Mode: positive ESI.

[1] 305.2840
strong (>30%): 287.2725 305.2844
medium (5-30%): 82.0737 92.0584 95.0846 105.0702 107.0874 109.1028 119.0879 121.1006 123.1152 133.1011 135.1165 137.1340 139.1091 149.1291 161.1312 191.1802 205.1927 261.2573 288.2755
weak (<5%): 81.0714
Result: Composition C21H37O+; not identified further. This scan alone may not settle the call. Estimated probability 0.96. Retention time: 399 s.
Fragment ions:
95.0846 C7H11+
105.0702 C8H9+
121.1006 C9H13+ loss of C12H24O
133.1011 C10H13+ loss of C11H24O
135.1165 C10H15+ loss of C11H22O
261.2573 C19H33+ loss of C2H4O
287.2725 C21H35+ loss of H2O
305.2844 C21H37O+ precursor

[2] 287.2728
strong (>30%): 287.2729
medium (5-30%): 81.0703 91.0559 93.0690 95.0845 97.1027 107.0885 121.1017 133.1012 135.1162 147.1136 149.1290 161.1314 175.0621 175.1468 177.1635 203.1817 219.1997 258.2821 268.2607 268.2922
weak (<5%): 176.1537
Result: Composition C21H35+; not identified further. Retention time: 399 s.

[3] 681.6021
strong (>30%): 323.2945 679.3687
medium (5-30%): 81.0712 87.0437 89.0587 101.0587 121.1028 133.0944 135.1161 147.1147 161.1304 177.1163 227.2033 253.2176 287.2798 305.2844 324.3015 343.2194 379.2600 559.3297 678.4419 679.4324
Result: Tentative composition C42H81O6+. Estimated probability 0.88. Retention time: 400 s.
Fragment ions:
87.0437 C4H7O2+
101.0587 C5H9O2+
135.1161 C10H15+
305.2844 C21H37O+
323.2945 C21H39O2+

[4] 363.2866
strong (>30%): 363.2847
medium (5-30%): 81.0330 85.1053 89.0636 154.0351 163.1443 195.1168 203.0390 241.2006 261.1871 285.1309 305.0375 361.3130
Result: Composition C21H40NaO3+; not identified further. Another ion of the same compound would help confirm this. Retention time: 400 s.

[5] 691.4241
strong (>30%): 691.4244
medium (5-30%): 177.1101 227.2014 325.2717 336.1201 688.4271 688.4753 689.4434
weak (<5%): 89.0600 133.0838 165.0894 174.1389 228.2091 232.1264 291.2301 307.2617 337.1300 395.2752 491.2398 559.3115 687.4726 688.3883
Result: Tentative composition C33H64NaO13+. Another ion of the same compound would help confirm this. Retention time: 400 s.

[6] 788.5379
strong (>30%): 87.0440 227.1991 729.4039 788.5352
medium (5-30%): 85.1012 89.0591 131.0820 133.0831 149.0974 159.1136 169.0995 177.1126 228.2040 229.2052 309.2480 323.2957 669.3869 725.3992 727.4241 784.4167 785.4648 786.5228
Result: Composition C38H78NO15+; not identified further. This scan alone may not settle the call. Retention time: 401 s.

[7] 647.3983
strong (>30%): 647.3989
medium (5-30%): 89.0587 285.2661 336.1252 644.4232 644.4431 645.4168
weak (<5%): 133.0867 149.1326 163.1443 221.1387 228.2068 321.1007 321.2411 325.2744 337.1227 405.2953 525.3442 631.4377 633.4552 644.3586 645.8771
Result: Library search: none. No confident formula. Fragments with one fitting formula: 163.1443 C7H19N2O2+, 149.1326 C11H17+. Retention time: 401 s.

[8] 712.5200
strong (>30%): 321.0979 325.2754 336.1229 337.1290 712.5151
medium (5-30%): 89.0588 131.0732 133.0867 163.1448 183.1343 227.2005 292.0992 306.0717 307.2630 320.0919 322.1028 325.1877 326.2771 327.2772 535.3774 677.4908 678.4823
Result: Tentative composition C36H74NO12+. This scan alone may not settle the call. Retention time: 401 s.

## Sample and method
Organism or sample type: Homo sapiens
Mass spectrometer: maXis
Study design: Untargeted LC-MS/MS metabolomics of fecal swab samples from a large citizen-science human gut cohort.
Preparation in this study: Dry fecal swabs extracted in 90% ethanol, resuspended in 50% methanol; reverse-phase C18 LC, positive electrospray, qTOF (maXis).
Material: feces
Extract: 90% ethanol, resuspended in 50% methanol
Clinical group: healthy
Project: AmericanGut3K dataset
Keywords: Fecal
Accession: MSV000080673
